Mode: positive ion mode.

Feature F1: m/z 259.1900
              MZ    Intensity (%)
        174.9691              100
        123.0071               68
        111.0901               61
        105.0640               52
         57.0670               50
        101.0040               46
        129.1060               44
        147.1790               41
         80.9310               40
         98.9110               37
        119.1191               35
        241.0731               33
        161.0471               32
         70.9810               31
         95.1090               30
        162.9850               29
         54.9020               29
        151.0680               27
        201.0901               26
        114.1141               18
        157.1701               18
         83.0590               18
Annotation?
No formula scored well. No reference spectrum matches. RT 2755 s.

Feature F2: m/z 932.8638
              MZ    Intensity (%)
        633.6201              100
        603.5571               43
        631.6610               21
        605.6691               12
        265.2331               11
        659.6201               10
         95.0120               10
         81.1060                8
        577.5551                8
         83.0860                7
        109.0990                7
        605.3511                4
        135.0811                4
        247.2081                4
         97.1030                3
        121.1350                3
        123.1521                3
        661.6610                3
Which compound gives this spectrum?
Tentative composition C59H114NO6+. RT 2756 s.

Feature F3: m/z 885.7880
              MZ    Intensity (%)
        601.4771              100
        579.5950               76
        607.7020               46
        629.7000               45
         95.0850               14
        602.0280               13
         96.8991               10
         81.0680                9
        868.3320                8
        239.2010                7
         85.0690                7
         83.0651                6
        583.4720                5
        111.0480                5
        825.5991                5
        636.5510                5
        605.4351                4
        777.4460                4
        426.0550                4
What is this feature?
Tentative composition C55H106NaO6+. This ion alone may not settle the call. RT 2755 s.

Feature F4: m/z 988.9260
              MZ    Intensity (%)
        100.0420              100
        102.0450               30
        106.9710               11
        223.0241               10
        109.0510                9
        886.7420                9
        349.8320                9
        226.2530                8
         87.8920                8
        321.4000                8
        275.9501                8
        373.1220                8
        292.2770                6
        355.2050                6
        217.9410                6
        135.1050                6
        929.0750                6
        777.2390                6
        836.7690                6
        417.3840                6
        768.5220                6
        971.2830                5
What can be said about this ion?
Tentative composition C63H122NO6+. Some main peaks are unassigned, so the spectrum may be mixed. RT 2756 s.

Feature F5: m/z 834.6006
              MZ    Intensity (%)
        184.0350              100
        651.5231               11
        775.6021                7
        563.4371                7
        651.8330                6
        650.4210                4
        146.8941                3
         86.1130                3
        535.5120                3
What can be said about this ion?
Tentative composition C48H85NO8P+. A better scan would help confirm this. RT 2755 s.

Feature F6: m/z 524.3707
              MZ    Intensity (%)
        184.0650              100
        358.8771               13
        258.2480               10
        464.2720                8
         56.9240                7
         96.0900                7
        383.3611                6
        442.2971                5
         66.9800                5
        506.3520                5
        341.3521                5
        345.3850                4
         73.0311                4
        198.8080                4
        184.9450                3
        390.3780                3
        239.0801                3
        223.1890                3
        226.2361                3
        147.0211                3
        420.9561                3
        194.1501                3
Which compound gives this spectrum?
Tentative composition C26H55NO7P+. RT 2756 s.

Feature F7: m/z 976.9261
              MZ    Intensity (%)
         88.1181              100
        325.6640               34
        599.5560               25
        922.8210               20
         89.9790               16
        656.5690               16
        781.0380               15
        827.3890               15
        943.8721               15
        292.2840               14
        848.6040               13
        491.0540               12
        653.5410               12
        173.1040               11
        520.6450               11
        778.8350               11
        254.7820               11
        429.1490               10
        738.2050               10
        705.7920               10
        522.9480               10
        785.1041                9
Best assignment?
Tentative composition C62H122NO6+. Some main peaks are unassigned, so the spectrum may be mixed. RT 2756 s.

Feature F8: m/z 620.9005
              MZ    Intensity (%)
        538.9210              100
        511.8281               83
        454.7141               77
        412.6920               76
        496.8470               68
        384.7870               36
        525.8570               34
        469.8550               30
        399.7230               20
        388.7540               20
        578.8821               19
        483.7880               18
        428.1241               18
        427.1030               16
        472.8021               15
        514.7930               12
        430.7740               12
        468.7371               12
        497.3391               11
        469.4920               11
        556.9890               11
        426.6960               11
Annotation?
Reads as inorganic or metal-containing ion. RT 2755 s.

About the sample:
Source: Homo sapiens
MS platform: Orbitrap Eclipse
Preparation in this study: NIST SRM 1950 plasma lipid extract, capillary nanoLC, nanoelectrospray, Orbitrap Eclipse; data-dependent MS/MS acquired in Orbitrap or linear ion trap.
Method: MS/MS in quadrupole linear ion trap
Material: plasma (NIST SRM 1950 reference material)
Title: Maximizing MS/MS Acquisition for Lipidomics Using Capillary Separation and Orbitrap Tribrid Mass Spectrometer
Tags: lipidomics, nanoLC, tribrid instrument
